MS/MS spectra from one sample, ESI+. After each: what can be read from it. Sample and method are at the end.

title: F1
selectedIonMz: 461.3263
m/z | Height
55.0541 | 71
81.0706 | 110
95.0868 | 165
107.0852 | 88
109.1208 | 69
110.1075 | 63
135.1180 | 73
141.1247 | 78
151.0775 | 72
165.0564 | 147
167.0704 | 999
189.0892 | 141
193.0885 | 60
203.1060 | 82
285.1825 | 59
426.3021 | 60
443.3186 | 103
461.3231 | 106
Composition C28H45O5+; not identified further. This scan alone may not settle the call. Eluted at 20.5 min.

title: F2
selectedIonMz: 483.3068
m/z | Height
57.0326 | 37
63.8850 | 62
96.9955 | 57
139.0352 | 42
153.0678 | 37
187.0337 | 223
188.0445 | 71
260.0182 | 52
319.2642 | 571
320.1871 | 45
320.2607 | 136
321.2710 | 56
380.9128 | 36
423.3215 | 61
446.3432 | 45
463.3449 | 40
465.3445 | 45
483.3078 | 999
Composition C28H44NaO5+; not identified further. Another ion of the same compound would help confirm this. Eluted at 20.6 min.

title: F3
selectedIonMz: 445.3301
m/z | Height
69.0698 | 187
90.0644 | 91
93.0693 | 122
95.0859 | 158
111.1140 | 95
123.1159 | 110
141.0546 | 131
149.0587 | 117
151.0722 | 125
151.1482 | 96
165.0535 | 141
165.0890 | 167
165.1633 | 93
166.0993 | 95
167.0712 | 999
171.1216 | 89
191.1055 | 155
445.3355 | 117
Ion formula probably C28H45O4+. Eluted at 19.8 min.

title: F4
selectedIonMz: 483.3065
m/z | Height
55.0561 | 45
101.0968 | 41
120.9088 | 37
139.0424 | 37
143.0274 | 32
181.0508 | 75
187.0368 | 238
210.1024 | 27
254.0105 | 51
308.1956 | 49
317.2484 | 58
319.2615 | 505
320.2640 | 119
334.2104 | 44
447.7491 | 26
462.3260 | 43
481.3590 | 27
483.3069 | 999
Composition C28H44NaO5+; not identified further. Another ion of the same compound would help confirm this. Eluted at 20.6 min.

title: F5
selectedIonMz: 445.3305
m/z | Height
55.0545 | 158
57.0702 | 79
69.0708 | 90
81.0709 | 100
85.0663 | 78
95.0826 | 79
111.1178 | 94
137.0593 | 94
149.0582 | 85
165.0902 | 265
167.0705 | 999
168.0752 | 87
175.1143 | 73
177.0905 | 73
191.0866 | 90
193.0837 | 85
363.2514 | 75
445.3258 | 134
Ion formula probably C28H45O4+. Eluted at 19.8 min.

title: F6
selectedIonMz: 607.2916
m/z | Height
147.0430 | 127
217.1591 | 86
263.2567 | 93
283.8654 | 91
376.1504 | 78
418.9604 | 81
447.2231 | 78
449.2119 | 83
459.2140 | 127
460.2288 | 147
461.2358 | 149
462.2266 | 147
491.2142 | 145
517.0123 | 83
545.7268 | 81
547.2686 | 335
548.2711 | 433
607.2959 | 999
Losses from the precursor: C6H10O4 to 461.2358. No confident formula. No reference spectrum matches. Eluted at 20.7 min.

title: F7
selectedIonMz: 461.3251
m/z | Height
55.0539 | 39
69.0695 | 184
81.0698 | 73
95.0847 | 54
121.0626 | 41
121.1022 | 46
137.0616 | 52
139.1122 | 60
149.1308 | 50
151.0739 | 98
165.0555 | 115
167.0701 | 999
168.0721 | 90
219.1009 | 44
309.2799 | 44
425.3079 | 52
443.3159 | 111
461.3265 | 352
Losses from the precursor: H2O to 443.3159. Composition C28H45O5+; not identified further. This scan alone may not settle the call. Eluted at 20.6 min.

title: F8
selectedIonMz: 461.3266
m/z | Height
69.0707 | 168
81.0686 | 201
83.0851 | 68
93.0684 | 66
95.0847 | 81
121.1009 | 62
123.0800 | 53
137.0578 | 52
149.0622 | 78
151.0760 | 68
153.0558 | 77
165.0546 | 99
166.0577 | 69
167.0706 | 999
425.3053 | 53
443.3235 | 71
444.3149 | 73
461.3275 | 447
Ion formula probably C28H45O5+. This scan alone may not settle the call. Eluted at 20.6 min.

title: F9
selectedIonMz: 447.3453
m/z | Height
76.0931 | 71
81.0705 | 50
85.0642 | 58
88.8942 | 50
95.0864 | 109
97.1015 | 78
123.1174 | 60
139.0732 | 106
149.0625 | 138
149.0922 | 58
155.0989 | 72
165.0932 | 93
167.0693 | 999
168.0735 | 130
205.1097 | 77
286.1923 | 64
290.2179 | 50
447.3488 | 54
Ion formula probably C28H47O4+. Eluted at 20.0 min.

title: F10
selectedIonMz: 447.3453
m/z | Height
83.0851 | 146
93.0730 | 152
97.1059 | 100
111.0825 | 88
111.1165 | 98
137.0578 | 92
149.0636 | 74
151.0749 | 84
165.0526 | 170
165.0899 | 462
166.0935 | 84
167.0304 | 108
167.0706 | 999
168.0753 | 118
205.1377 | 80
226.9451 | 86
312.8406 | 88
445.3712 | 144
Ion formula probably C28H47O4+. Eluted at 20.1 min.

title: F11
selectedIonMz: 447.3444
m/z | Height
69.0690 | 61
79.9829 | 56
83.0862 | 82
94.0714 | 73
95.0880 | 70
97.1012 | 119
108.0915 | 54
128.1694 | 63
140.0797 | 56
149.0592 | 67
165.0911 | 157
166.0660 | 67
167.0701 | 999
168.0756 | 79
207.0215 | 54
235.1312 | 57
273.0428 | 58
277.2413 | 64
Ion formula probably C28H47O4+. Eluted at 20.0 min.

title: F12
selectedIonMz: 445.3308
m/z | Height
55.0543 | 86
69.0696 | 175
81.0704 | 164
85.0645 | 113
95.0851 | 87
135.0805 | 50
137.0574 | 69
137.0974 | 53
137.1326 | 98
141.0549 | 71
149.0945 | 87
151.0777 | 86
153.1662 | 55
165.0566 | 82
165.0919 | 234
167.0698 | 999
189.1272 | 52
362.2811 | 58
Composition C28H45O4+; not identified further. This scan alone may not settle the call. Eluted at 19.8 min.

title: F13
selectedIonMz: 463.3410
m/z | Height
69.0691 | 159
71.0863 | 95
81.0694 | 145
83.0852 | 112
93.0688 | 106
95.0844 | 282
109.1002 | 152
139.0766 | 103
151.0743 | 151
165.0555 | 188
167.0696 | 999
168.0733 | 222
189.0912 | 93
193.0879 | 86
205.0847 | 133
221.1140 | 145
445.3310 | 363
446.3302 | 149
Losses from the precursor: H2O to 445.3310. Composition C28H47O5+; not identified further. This scan alone may not settle the call. Eluted at 20.0 min.

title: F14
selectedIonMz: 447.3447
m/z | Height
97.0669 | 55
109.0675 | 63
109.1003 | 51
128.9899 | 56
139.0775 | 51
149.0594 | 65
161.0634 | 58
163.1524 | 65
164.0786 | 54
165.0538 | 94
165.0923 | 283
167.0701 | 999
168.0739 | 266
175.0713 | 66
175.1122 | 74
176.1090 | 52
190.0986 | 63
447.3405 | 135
Ion formula probably C28H47O4+. Eluted at 20.1 min.

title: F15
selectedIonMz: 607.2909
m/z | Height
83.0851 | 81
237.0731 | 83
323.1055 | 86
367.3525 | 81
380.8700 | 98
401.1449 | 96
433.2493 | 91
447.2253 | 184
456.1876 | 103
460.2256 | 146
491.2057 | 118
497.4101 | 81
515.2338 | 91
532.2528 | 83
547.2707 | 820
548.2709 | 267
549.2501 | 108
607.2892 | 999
Losses from the precursor: C2H4O2 to 547.2707. Ion formula probably C36H39N4O5+. This scan alone may not settle the call. Eluted at 20.7 min.

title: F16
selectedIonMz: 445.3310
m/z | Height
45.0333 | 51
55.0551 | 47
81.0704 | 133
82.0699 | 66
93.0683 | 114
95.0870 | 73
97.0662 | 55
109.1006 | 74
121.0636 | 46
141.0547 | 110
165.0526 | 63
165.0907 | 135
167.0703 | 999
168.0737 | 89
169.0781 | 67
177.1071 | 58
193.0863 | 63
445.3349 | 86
Composition C28H45O4+; not identified further. This scan alone may not settle the call. Eluted at 19.8 min.

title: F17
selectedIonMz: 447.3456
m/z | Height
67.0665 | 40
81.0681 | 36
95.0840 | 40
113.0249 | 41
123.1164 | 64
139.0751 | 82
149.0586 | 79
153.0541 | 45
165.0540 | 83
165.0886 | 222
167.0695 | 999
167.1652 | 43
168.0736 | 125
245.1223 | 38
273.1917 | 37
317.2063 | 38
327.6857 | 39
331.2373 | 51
Ion formula probably C28H47O4+. Eluted at 20.1 min.

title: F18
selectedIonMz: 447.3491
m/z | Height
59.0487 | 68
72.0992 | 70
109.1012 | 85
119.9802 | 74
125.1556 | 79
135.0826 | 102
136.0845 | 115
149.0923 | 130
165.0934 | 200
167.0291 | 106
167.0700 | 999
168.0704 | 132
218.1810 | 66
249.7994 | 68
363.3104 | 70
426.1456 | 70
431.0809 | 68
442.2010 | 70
Fragments with one fitting formula: 109.1012 C8H13+, 59.0487 C3H7O+. Ranked ion formulas (unconfirmed): C25H51O4S+ (39% of fragment height). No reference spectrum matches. Eluted at 20.0 min.

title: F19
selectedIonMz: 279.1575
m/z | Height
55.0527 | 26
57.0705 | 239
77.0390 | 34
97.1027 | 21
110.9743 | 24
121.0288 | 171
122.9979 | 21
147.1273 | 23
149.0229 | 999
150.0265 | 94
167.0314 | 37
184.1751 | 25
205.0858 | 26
C16H23O4+; most likely C16H22O4 as [M+H]+. No structure assigned. Class: Benzene and substituted derivatives. This scan alone may not settle the call. Eluted at 20.4 min.
Structure candidates for C16H22O4 [M+H]+, most likely first: Dibutyl phthalate, CCCCOC(=O)c1ccccc1C(=O)OCCCC, p=0.15; Diisobutyl phthalate, CC(C)COC(=O)c1ccccc1C(=O)OCC(C)C, p=0.09; Octyl hydrogen phthalate, CCCCCCCCOC(=O)c1ccccc1C(=O)O, p=0.05; none of these, p=0.71

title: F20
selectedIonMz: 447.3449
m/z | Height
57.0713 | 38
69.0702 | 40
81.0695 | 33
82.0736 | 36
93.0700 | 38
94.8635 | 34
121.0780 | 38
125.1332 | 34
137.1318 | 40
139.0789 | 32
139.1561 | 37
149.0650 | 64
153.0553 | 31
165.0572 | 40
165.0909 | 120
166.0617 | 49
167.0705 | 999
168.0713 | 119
Ion formula probably C28H47O4+. Eluted at 20.1 min.

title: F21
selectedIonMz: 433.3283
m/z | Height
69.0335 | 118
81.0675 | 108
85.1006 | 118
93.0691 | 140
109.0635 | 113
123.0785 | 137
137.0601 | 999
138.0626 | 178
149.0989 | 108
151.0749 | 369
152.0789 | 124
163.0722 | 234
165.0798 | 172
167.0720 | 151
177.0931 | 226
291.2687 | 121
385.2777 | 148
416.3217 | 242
Ion formula probably C27H45O4+. Eluted at 20.8 min.

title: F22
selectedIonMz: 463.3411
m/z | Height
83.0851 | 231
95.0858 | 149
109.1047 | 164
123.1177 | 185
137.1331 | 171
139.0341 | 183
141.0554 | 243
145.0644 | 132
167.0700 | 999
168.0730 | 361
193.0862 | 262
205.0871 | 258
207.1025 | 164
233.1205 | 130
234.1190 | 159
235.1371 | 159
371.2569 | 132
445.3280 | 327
Ion formula probably C28H47O5+. Eluted at 20.0 min.

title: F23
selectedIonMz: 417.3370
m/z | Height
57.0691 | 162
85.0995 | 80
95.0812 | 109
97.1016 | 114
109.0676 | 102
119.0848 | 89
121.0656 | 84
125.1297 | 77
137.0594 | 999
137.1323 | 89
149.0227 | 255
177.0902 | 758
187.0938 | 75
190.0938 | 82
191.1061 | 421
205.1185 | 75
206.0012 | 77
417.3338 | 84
Fragments with one fitting formula: 137.1323 C10H17+, 119.0848 C9H11+, 57.0691 C4H9+. Ranked ion formulas (unconfirmed): C24H49O3S+ (52% of fragment height). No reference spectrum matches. Eluted at 20.2 min.

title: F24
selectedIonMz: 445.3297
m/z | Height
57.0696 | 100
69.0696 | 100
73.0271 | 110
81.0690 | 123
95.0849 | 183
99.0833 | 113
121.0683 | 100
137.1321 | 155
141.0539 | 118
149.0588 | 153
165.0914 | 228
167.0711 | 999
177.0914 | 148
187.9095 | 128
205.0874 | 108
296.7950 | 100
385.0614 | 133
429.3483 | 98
Ion formula probably C28H45O4+. Eluted at 20.0 min.

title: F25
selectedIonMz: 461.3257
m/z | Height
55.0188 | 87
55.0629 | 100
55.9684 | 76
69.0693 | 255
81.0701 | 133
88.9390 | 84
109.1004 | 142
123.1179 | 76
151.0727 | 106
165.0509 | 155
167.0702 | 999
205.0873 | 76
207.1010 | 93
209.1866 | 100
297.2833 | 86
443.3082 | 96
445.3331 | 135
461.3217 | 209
Ion formula probably C28H45O5+. This scan alone may not settle the call. Eluted at 20.8 min.

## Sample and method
Organism or sample type: Nepenthes x ventrata
Acquired on: Bruker Daltonics maXis series
Study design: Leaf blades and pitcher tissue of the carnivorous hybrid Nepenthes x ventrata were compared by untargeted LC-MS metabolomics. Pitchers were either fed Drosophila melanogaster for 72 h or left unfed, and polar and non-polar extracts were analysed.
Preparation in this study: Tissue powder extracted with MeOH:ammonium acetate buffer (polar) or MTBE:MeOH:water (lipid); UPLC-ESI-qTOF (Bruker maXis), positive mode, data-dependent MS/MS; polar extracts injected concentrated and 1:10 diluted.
Time: 72 h
Extract: polar (methanol buffer)
Material: leaf blade
Method: concentrated injection, positive mode
Treatment: untreated (no prey)
Project: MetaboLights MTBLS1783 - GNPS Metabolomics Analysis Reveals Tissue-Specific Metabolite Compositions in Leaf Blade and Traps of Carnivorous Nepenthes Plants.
Keywords: GNPS Metabolomics MetaboLights
MassIVE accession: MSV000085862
